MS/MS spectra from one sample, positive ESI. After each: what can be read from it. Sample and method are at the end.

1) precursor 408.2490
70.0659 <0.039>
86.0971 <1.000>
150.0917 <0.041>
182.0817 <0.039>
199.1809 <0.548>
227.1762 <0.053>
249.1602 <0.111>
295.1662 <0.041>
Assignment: [M+H]+ of C21H33N3O5; a weak lead is Ile-Ile-Tyr, CCC(C)C(N)C(=O)NC(C(=O)NC(Cc1ccc(O)cc1)C(=O)O)C(C)CC or something close to it. Likely class: Polypeptides. (p = 0.53). tR 450 s.
Peak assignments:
86.0971 = C5H12N+
150.0917 = C9H12NO+
199.1809 = C11H23N2O+
227.1762 = C12H23N2O2+
249.1602 = C14H21N2O2+
295.1662 = C15H23N2O4+
Structure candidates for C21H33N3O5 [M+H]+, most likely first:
Ile-Ile-Tyr, CCC(C)C(N)C(=O)NC(C(=O)NC(Cc1ccc(O)cc1)C(=O)O)C(C)CC 14%
Ile-Leu-Tyr, CCC(C)C(N)C(=O)NC(CC(C)C)C(=O)NC(Cc1ccc(O)cc1)C(=O)O 8%
Leu-Leu-Tyr, CC(C)CC(N)C(=O)NC(CC(C)C)C(=O)NC(Cc1ccc(O)cc1)C(=O)O 6%
Leu-Ile-Tyr, CCC(C)C(NC(=O)C(N)CC(C)C)C(=O)NC(Cc1ccc(O)cc1)C(=O)O 6%
not listed 66%

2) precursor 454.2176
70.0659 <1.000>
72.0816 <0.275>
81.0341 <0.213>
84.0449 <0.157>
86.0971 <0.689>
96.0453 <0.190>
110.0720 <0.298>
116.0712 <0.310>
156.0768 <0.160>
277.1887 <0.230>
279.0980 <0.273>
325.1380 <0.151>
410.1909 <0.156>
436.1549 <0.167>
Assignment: Fragments with one fitting formula: 116.0712 C5H10NO2+, 110.0720 C5H8N3+, 96.0453 C5H6NO+, 86.0971 C5H12N+, 84.0449 C4H6NO+, 81.0341 C5H5O+, 72.0816 C4H10N+, 70.0659 C4H8N+. Possible markers: 110.0720 (histidine immonium), 86.0971 (leucine or isoleucine immonium), 84.0449 (glutamate or glutamine fragment). No formula scored well. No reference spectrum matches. tR 450 s.

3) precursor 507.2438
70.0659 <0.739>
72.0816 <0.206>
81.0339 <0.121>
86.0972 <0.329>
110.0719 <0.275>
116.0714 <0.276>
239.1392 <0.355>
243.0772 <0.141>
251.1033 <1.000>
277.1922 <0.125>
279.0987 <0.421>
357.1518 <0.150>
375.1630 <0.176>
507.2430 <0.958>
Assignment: Fragments with one fitting formula: 116.0714 C5H10NO2+, 110.0719 C5H8N3+, 86.0972 C5H12N+, 81.0339 C5H5O+, 72.0816 C4H10N+, 70.0659 C4H8N+. Possible markers: 110.0719 (histidine immonium), 86.0972 (leucine or isoleucine immonium), 70.0659 (proline immonium). No formula scored well. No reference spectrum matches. tR 451 s.

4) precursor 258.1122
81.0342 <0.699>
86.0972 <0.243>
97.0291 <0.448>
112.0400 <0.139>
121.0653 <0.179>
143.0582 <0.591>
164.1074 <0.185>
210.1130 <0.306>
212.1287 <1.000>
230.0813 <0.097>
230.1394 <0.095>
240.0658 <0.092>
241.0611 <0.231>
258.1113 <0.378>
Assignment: The ion is C15H16NO3+. Another ion of the same compound would help confirm this. (p = 0.97). tR 451 s.
Peak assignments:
81.0342 = C5H5O+
97.0291 = C5H5O2+
112.0400 = C5H6NO2+
121.0653 = C8H9O+
230.0813 = C13H12NO3+
258.1113 = C15H16NO3+ precursor

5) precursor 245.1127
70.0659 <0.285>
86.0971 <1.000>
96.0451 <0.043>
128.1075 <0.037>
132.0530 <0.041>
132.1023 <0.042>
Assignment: Tentative composition C10H17N2O5+. (p = 0.63). tR 451 s.
Peak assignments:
70.0659 = C4H8N+
86.0971 = C5H12N+
96.0451 = C5H6NO+
132.1023 = C6H14NO2+
Structure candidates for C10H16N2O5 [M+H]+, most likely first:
Prolylglutamic acid, O=C(O)CCC(NC(=O)C1CCCN1)C(=O)O 13%
Glu-Pro, NC(CCC(=O)O)C(=O)N1CCCC1C(=O)O 3%
not listed 84%

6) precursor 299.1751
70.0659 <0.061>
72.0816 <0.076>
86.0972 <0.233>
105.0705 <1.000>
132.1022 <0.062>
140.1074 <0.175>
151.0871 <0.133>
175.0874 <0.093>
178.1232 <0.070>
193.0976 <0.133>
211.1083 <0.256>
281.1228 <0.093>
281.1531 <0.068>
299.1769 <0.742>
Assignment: Ranked ion formulas (unconfirmed): C18H23N2O2+, score 0.65. The first would be C18H22N2O2 as [M+H]+. Under C18H23N2O2+: fragment formulas: 193.0976 C10H13N2O2+, 178.1232 C11H16NO+, 175.0874 C10H11N2O+, 151.0871 C8H11N2O+, 140.1074 C8H14NO+, 132.1022 C6H14NO2+, 105.0705 C8H9+, 86.0972 C5H12N+, 72.0816 C4H10N+, 70.0659 C4H8N+. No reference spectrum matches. tR 449 s.

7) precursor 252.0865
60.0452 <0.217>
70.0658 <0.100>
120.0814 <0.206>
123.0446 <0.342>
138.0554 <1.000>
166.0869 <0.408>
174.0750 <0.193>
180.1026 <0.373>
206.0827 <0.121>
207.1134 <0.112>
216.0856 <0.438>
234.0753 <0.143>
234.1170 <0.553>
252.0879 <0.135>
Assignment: Likely formula C12H13NO5 ([M+H]+, ion C12H14NO5+). (p = 0.71). tR 449 s.
Peak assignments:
60.0452 = C2H6NO+
70.0658 = C4H8N+
120.0814 = C8H10N+
123.0446 = C7H7O2+
138.0554 = C7H8NO2+
166.0869 = C9H12NO2+
180.1026 = C10H14NO2+
206.0827 = C11H12NO3+
252.0879 = C12H14NO5+ precursor
Structure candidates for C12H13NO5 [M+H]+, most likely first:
5-(1,3-benzodioxol-5-ylamino)-5-oxopentanoic acid, O=C(O)CCCC(=O)Nc1ccc2c(c1)OCO2 13%
C=CCC1(C(=O)OC)C(=CC=O)OC2CC(=O)N21 5%
not listed 82%

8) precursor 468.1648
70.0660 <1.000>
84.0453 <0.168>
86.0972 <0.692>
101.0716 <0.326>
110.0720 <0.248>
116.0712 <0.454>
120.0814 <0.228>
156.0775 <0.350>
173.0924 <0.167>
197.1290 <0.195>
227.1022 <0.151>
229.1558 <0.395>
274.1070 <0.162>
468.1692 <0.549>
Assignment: Fragments with one fitting formula: 173.0924 C7H13N2O3+, 156.0775 C6H10N3O2+, 120.0814 C8H10N+, 116.0712 C5H10NO2+, 110.0720 C5H8N3+, 101.0716 C4H9N2O+, 86.0972 C5H12N+, 84.0453 C4H6NO+, 70.0660 C4H8N+. Possible markers: 120.0814 (phenylalanine immonium), 110.0720 (histidine immonium), 86.0972 (leucine or isoleucine immonium). No formula scored well. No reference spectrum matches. tR 450 s.

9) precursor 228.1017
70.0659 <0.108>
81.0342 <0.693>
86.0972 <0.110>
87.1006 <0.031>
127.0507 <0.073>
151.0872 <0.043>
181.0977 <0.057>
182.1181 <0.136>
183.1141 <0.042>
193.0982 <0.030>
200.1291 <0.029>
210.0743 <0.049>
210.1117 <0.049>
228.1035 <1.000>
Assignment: Tentative composition C14H14NO2+. Another ion of the same compound would help confirm this. (p = 0.88). tR 448 s.
Peak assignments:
70.0659 = C4H8N+
81.0342 = C5H5O+
228.1035 = C14H14NO2+ precursor

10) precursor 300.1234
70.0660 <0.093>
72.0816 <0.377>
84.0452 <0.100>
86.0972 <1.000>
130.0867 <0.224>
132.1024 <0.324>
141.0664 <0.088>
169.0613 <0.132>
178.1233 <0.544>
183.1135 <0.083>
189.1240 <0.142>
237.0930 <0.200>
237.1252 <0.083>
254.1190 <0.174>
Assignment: Precursor loses CH2O2 to 254.1190. Ranked ion formulas (unconfirmed): C17H18NO4+, score 0.84. The first would be C17H17NO4 as [M+H]+. Under C17H18NO4+: peaks explained: 254.1190 C16H16NO2+, 237.0930 C16H13O2+, 130.0867 C6H12NO2+, 86.0972 C5H12N+, 84.0452 C4H6NO+, 72.0816 C4H10N+, 70.0660 C4H8N+. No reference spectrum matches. tR 447 s.

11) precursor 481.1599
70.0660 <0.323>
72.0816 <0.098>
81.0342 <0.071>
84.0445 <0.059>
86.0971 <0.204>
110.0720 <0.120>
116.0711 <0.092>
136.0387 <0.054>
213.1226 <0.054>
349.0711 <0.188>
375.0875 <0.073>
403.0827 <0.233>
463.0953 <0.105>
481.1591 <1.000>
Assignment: Fragments with one fitting formula: 116.0711 C5H10NO2+, 110.0720 C5H8N3+, 86.0971 C5H12N+, 84.0445 C4H6NO+, 81.0342 C5H5O+, 72.0816 C4H10N+, 70.0660 C4H8N+. Possible markers: 110.0720 (histidine immonium), 86.0971 (leucine or isoleucine immonium), 84.0445 (glutamate or glutamine fragment). No formula scored well. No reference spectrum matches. tR 451 s.

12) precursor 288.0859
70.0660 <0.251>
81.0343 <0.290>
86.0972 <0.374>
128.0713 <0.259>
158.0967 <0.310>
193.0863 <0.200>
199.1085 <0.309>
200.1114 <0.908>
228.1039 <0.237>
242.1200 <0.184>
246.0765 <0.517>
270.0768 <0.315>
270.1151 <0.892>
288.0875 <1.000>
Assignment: Tentative composition C15H14NO5+. This scan alone may not settle the call. tR 451 s.

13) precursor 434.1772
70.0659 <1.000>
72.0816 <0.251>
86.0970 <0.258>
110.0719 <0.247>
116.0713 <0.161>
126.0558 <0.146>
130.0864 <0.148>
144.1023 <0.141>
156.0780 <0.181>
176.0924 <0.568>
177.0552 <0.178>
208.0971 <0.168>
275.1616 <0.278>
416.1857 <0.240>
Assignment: Precursor loses C12H20O10 to 110.0719. Fragments with one fitting formula: 156.0780 C6H10N3O2+, 144.1023 C7H14NO2+, 130.0864 C6H12NO2+, 126.0558 C6H8NO2+, 116.0713 C5H10NO2+, 110.0719 C5H8N3+, 86.0970 C5H12N+, 72.0816 C4H10N+, 70.0659 C4H8N+. Possible markers: 110.0719 (histidine immonium), 86.0970 (leucine or isoleucine immonium), 70.0659 (proline immonium). Ranked ion formulas (unconfirmed): C17H28N3O10+, score 0.33; C18H32N3O5S2+, score 0.10. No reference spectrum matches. tR 449 s.

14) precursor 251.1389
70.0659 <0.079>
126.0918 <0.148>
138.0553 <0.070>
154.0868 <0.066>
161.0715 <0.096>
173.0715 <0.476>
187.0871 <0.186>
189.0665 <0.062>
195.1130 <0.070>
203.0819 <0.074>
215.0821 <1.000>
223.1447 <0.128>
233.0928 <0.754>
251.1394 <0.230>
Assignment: Tentative composition C13H19N2O3+. tR 451 s.

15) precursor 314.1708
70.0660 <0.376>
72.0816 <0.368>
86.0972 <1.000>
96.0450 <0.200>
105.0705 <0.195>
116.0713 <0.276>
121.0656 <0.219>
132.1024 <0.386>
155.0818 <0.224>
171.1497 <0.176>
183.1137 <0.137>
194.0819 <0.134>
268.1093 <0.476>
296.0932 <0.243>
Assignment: Likely formula C14H23N3O5 ([M+H]+, ion C14H24N3O5+). This scan alone may not settle the call. (p = 0.74). tR 448 s.
Peak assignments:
70.0660 = C4H8N+
72.0816 = C4H10N+
86.0972 = C5H12N+
96.0450 = C5H6NO+
105.0705 = C8H9+
116.0713 = C5H10NO2+
121.0656 = C8H9O+
132.1024 = C6H14NO2+
155.0818 = C7H11N2O2+
171.1497 = C9H19N2O+
183.1137 = C9H15N2O2+
194.0819 = C10H12NO3+

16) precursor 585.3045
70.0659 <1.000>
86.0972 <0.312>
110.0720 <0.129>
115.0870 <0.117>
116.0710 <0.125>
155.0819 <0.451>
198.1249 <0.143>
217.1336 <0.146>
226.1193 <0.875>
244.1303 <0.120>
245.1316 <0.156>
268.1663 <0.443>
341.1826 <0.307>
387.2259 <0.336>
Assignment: Fragments with one fitting formula: 155.0819 C7H11N2O2+, 116.0710 C5H10NO2+, 115.0870 C5H11N2O+, 110.0720 C5H8N3+, 86.0972 C5H12N+, 70.0659 C4H8N+. Possible markers: 86.0972 (leucine or isoleucine immonium), 70.0659 (proline immonium). No formula scored well. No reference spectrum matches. tR 450 s.

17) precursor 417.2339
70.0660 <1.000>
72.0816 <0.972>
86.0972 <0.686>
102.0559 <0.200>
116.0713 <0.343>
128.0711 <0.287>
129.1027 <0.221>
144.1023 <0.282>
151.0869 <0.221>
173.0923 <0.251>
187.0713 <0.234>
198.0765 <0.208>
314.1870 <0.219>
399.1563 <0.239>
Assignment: Fragments with one fitting formula: 173.0923 C7H13N2O3+, 151.0869 C8H11N2O+, 144.1023 C7H14NO2+, 129.1027 C6H13N2O+, 128.0711 C6H10NO2+, 116.0713 C5H10NO2+, 102.0559 C4H8NO2+, 86.0972 C5H12N+, 72.0816 C4H10N+, 70.0660 C4H8N+. Possible markers: 86.0972 (leucine or isoleucine immonium), 70.0660 (proline immonium). Ranked ion formulas (unconfirmed): C18H33N4O7+, score 0.15. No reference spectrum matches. tR 451 s.

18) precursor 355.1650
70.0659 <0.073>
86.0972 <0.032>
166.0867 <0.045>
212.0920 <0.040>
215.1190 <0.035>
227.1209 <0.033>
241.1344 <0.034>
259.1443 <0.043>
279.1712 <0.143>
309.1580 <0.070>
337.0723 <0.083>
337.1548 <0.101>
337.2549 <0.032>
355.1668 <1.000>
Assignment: Tentative composition C20H23N2O4+. tR 449 s.

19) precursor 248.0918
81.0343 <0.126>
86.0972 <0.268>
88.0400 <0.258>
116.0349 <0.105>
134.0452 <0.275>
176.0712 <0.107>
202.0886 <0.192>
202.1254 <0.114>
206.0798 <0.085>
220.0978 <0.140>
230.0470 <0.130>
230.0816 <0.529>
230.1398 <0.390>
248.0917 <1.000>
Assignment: Tentative composition C13H14NO4+. (p = 0.82). tR 452 s.
Peak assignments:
81.0343 = C5H5O+
88.0400 = C3H6NO2+
116.0349 = C4H6NO3+
134.0452 = C4H8NO4+
176.0712 = C10H10NO2+
220.0978 = C12H14NO3+
230.0816 = C13H12NO3+
248.0917 = C13H14NO4+ precursor

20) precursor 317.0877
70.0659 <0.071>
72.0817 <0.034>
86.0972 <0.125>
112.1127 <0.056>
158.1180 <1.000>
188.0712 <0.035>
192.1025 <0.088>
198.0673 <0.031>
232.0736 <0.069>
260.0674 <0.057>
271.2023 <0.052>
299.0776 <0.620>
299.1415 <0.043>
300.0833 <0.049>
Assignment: Precursor loses H2O to 299.0776. Fragments with one fitting formula: 112.1127 C7H14N+, 86.0972 C5H12N+, 70.0659 C4H8N+. No formula scored well. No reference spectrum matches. tR 450 s.

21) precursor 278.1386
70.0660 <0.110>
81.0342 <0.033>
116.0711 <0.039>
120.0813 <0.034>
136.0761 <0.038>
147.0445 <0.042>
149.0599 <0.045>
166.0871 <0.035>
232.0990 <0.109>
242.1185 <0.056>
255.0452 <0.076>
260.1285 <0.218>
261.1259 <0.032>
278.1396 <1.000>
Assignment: Likely formula C15H19NO4 ([M+H]+, ion C15H20NO4+). (p = 0.83). tR 447 s.
Peak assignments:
70.0660 = C4H8N+
81.0342 = C5H5O+
116.0711 = C5H10NO2+
120.0813 = C8H10N+
136.0761 = C8H10NO+
147.0445 = C9H7O2+
149.0599 = C9H9O2+
166.0871 = C9H12NO2+
242.1185 = C15H16NO2+
260.1285 = C15H18NO3+
278.1396 = C15H20NO4+ precursor
Structure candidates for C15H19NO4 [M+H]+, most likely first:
CCCC=CC(=O)NC(Cc1ccc(O)cc1)C(=O)O (in silico) 11%
CC(C)CC(=O)C(=O)NC(Cc1ccccc1)C(=O)O (in silico) 4%
not listed 85%

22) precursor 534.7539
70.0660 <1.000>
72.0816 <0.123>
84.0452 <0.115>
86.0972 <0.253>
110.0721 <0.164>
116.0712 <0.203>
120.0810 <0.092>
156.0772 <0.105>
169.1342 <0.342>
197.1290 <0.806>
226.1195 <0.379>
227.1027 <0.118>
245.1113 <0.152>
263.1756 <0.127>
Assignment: Fragments with one fitting formula: 169.1342 C9H17N2O+, 156.0772 C6H10N3O2+, 120.0810 C8H10N+, 116.0712 C5H10NO2+, 110.0721 C5H8N3+, 86.0972 C5H12N+, 84.0452 C4H6NO+, 72.0816 C4H10N+, 70.0660 C4H8N+. Possible markers: 110.0721 (histidine immonium), 86.0972 (leucine or isoleucine immonium), 70.0660 (proline immonium). No formula scored well. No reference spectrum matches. tR 447 s.

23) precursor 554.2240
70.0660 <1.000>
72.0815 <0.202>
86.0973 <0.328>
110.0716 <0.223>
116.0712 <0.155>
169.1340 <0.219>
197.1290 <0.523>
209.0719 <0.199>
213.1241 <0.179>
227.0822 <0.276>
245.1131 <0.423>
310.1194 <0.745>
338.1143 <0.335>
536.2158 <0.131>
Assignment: Tentative composition C27H32N5O8+. (p = 0.57). tR 452 s.
Peak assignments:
70.0660 = C4H8N+
72.0815 = C4H10N+
86.0973 = C5H12N+
110.0716 = C5H8N3+
116.0712 = C5H10NO2+
169.1340 = C9H17N2O+
197.1290 = C10H17N2O2+
209.0719 = C13H9N2O+
213.1241 = C10H17N2O3+
227.0822 = C13H11N2O2+
245.1131 = C8H15N5O4+•
310.1194 = C17H16N3O3+
338.1143 = C18H16N3O4+
536.2158 = C27H30N5O7+

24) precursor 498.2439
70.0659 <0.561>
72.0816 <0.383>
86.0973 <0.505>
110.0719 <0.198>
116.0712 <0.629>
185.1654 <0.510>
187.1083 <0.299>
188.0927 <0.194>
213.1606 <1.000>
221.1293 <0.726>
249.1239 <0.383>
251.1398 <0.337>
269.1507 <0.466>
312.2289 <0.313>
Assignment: Fragments with one fitting formula: 116.0712 C5H10NO2+, 110.0719 C5H8N3+, 86.0973 C5H12N+, 72.0816 C4H10N+, 70.0659 C4H8N+. Possible markers: 110.0719 (histidine immonium), 86.0973 (leucine or isoleucine immonium), 70.0659 (proline immonium). Ranked ion formulas (unconfirmed): C23H36N3O9+, score 0.39. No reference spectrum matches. tR 448 s.

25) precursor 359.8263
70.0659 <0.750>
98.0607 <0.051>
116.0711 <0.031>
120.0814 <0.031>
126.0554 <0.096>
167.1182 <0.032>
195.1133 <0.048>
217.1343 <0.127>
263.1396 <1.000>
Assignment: Fragments with one fitting formula: 126.0554 C6H8NO2+, 98.0607 C5H8NO+, 70.0659 C4H8N+. Possible markers: 70.0659 (proline immonium). No formula scored well. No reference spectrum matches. tR 452 s.

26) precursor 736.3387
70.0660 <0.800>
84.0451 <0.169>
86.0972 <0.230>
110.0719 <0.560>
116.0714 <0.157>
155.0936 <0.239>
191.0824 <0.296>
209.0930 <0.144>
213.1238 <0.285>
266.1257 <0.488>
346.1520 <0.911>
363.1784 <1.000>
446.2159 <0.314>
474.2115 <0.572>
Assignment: Fragments with one fitting formula: 155.0936 C6H11N4O+, 116.0714 C5H10NO2+, 110.0719 C5H8N3+, 86.0972 C5H12N+, 84.0451 C4H6NO+, 70.0660 C4H8N+. Possible markers: 110.0719 (histidine immonium), 86.0972 (leucine or isoleucine immonium), 84.0451 (glutamate or glutamine fragment). No formula scored well. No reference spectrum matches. tR 447 s.

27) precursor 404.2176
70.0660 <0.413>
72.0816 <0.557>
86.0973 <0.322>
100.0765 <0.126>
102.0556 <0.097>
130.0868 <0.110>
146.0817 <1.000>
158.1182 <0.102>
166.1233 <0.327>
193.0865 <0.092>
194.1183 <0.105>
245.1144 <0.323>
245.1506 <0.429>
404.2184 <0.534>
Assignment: Tentative composition C21H30N3O5+. (p = 0.72). tR 447 s.
Peak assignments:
70.0660 = C4H8N+
72.0816 = C4H10N+
86.0973 = C5H12N+
100.0765 = C5H10NO+
102.0556 = C4H8NO2+
130.0868 = C6H12NO2+
146.0817 = C6H12NO3+
158.1182 = C8H16NO2+
166.1233 = C10H16NO+
193.0865 = C11H13O3+
194.1183 = C11H16NO2+
245.1144 = C10H17N2O5+
245.1506 = C11H21N2O4+
404.2184 = C21H30N3O5+ precursor

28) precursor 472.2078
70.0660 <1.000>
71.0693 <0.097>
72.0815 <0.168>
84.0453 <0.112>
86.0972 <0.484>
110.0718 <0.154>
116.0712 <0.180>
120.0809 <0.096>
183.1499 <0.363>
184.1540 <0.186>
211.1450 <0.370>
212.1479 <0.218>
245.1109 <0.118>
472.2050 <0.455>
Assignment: Fragments with one fitting formula: 120.0809 C8H10N+, 116.0712 C5H10NO2+, 110.0718 C5H8N3+, 86.0972 C5H12N+, 84.0453 C4H6NO+, 72.0815 C4H10N+, 70.0660 C4H8N+. Possible markers: 110.0718 (histidine immonium), 86.0972 (leucine or isoleucine immonium), 70.0660 (proline immonium). Ranked ion formulas (unconfirmed): C24H30N3O7+, score 0.44. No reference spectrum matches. tR 450 s.

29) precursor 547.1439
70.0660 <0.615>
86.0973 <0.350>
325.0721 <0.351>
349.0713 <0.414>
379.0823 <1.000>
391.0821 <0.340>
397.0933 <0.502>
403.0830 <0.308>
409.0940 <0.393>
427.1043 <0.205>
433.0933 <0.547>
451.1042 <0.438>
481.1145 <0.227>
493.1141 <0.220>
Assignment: Precursor loses 3 H2O to 493.1141. Fragments with one fitting formula: 86.0973 C5H12N+, 70.0660 C4H8N+. Possible markers: 86.0973 (leucine or isoleucine immonium), 70.0660 (proline immonium). No formula scored well. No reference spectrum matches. tR 448 s.

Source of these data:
Source given for the study: cereal vinegar sediment (food)
Mass spectrometer: Q Exactive HF-X
Preparation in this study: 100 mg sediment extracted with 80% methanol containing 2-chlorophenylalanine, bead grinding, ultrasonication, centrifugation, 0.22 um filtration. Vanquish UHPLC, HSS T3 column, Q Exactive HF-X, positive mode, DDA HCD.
Sample: extract: 80% methanol; method: positive mode, HSS T3, Q Exactive HF-X; material: cereal vinegar sediment
Title: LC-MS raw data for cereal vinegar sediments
